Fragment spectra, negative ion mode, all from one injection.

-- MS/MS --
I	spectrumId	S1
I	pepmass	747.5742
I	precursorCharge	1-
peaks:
• 747.5741 → 1000 "precursor"
• 687.5402 → 917
• 483.3277 → 293 "C27H47O7-"
• 464.9923 → 227
• 281.2468 → 493 "C18H33O2-"
• 253.2154 → 510 "C16H29O2-"
• 205.1566 → 211
• 187.7890 → 192
• 173.0805 → 224 "C8H13O4-"
• 172.2023 → 178
• 159.0656 → 162 "C7H11O4-"
• 155.8857 → 161
• 144.0188 → 178
• 113.0890 → 140
• 111.0806 → 537 "C7H11O-"
Annotation: Best ion formula, uncertain: C45H79O8-. Likely class: Glycerolipids. This scan alone may not settle the call. Confidence 0.87. Elutes at 7.5 min. CE 35.

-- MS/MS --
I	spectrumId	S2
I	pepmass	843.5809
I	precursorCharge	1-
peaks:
• 775.5331 → 591
• 715.5723 → 867
• 451.0492 → 347
• 222.0502 → 431 "C5H14NNaO5P-"
• 177.9394 → 306
• 145.9530 → 310
• 124.9327 → 270
• 112.9849 → 1000 "C2H2NaO4-"
• 99.8769 → 194
• 91.1050 → 195
Annotation: Best ion formula, uncertain: C43H85N2NaO10P-. Another ion of the same compound would help confirm this. Confidence 0.88. Elutes at 7.6 min. CE 35.

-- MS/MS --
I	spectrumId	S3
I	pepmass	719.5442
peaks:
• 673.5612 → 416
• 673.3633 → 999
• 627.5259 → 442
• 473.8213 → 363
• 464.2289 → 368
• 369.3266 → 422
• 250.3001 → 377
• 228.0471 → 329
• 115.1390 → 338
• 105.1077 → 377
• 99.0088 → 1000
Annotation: Best ion formula, uncertain: C43H75O8-. This scan alone may not settle the call. Some main peaks are unassigned, so the spectrum may be mixed. Elutes at 7.5 min. CE 35.

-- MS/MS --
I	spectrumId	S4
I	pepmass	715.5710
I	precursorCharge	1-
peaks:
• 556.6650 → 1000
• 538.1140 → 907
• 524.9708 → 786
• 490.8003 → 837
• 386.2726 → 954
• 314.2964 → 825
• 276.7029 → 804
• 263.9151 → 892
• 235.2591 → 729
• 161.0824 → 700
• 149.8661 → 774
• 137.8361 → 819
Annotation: Composition C40H80N2O6P-; not identified further. Another ion of the same compound would help confirm this. Some main peaks are unassigned, so the spectrum may be mixed. Elutes at 7.5 min. CE 35.

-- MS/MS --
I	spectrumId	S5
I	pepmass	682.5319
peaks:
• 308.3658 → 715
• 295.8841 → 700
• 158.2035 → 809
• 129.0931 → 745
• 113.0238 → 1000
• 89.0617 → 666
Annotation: Reads as inorganic or metal-containing ion. This scan alone may not settle the call. Confidence 0.78. Elutes at 7.5 min. CE 35.

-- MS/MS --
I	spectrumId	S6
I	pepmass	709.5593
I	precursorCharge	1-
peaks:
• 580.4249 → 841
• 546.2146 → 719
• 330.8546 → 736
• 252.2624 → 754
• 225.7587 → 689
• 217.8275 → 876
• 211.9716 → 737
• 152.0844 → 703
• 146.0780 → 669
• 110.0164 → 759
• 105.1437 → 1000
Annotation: Best ion formula, uncertain: C42H75O8-. The selected precursor is its M+2 isotope peak. Elutes at 7.5 min. CE 35.

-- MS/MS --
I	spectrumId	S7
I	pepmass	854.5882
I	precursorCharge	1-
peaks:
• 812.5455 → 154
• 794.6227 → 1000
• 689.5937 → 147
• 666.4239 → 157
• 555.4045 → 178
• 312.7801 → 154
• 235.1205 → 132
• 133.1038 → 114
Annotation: Best ion formula, uncertain: C47H85NO10P-. Elutes at 7.6 min. CE 35.

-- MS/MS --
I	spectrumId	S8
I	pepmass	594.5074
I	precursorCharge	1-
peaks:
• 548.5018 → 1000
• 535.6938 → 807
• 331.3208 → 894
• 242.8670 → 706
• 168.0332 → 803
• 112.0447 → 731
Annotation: Best ion formula, uncertain: C36H68NO5-. Some main peaks are unassigned, so the spectrum may be mixed. Elutes at 7.5 min. CE 35.

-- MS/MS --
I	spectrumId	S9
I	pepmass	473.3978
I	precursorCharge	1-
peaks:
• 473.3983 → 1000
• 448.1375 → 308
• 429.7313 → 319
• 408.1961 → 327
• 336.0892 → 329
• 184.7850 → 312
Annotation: Best ion formula, uncertain: C31H53O3-. Another ion of the same compound would help confirm this. Some main peaks are unassigned, so the spectrum may be mixed. Elutes at 7.5 min. CE 35.

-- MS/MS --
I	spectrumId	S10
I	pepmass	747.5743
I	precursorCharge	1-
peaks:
• 747.5745 → 887 "precursor"
• 687.5413 → 1000
• 509.3466 → 675 "C29H49O7-"
• 485.3466 → 974 "C27H49O7-"
• 474.0374 → 261
• 339.1361 → 259
• 279.2318 → 660 "C18H31O2-"
• 255.9955 → 282
• 255.2310 → 932 "C16H31O2-"
• 173.0807 → 375 "C8H13O4-"
• 168.0421 → 240
• 141.0144 → 206
• 113.9104 → 183
• 111.0807 → 887 "C7H11O-"
• 106.9871 → 174
Annotation: Best ion formula, uncertain: C45H79O8-. Likely class: Glycerolipids. This scan alone may not settle the call. Confidence 0.87. Elutes at 7.6 min. CE 35.

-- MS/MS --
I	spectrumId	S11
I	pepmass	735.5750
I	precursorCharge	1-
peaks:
• 735.5744 → 856 "precursor"
• 624.9874 → 136
• 599.9115 → 159
• 599.4858 → 167 "C35H67O7-"
• 525.3784 → 287 "C30H53O7-"
• 499.3614 → 499 "C28H51O7-"
• 497.3459 → 338 "C28H49O7-"
• 471.3289 → 344 "C26H47O7-"
• 281.2469 → 389 "C18H33O2-"
• 261.1325 → 133 "C12H21O6-"
• 257.8772 → 107
• 255.2315 → 327 "C16H31O2-"
• 253.2155 → 376 "C16H29O2-"
• 249.0711 → 108
• 243.1220 → 236 "C12H19O5-"
• 227.2008 → 182 "C14H27O2-"
• 187.0965 → 265 "C9H15O4-"
• 175.1995 → 98
• 149.9980 → 95
• 128.0262 → 105
• 125.0963 → 1000 "C8H13O-"
• 86.0192 → 52
Annotation: Ion C44H79O8-, likely [M-H]- of C44H80O8; structure open. Likely class: Glycerolipids. Confidence 0.96. Elutes at 7.5 min. CE 35.

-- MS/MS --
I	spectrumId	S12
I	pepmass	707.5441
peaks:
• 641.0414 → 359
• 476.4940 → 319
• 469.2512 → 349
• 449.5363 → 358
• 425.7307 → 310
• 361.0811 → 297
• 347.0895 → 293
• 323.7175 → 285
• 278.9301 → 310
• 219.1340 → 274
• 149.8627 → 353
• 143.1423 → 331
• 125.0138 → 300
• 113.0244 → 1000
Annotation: Composition C42H75O8-; not identified further. This scan alone may not settle the call. Some main peaks are unassigned, so the spectrum may be mixed. Elutes at 7.5 min. CE 35.

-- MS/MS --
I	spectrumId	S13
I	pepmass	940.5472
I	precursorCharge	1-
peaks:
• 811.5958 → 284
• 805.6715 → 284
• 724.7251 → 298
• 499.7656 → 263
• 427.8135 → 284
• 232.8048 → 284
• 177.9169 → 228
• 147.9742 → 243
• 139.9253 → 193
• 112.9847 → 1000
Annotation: Best ion formula, uncertain: C52H78NO14-. This scan alone may not settle the call. Some main peaks are unassigned, so the spectrum may be mixed. Elutes at 7.5 min. CE 35.

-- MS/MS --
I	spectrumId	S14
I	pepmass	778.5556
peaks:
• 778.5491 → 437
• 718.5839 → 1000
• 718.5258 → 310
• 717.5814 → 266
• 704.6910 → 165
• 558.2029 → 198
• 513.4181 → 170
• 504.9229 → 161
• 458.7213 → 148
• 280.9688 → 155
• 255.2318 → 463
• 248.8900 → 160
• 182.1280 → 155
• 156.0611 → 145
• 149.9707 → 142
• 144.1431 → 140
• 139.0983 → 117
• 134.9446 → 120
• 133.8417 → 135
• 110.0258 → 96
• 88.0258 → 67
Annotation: Best ion formula, uncertain: C41H81NO10P-. Elutes at 7.5 min. CE 35.

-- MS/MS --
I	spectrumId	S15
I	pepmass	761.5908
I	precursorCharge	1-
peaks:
• 761.5896 → 752 "precursor"
• 595.3580 → 53
• 583.2917 → 51
• 525.3770 → 368 "C30H53O7-"
• 497.3459 → 456 "C28H49O7-"
• 363.8002 → 49
• 319.8742 → 47
• 292.2426 → 58
• 281.2468 → 561 "C18H33O2-"
• 261.1325 → 176 "C12H21O6-"
• 253.2157 → 488 "C16H29O2-"
• 243.1218 → 104 "C12H19O5-"
• 187.0964 → 315 "C9H15O4-"
• 151.1116 → 51 "C10H15O-"
• 125.0963 → 1000 "C8H13O-"
• 115.9356 → 28
• 105.0747 → 48
• 104.1397 → 29
• 103.1280 → 24
• 97.0653 → 60 "C6H9O-"
• 95.9006 → 24
• 95.0028 → 22
Annotation: Best ion formula, uncertain: C46H81O8-. Elutes at 7.5 min. CE 35.

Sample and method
Species: Homo sapiens
Acquired on: Obitrap ID-X Tribrid
Decomposition stage: Fresh
Method: HILIC, negative ESI, metabolomics
Clinical group: deceased body donor
Time: 2-10 days (fresh, pre-placement)
Material: tibial bone
Data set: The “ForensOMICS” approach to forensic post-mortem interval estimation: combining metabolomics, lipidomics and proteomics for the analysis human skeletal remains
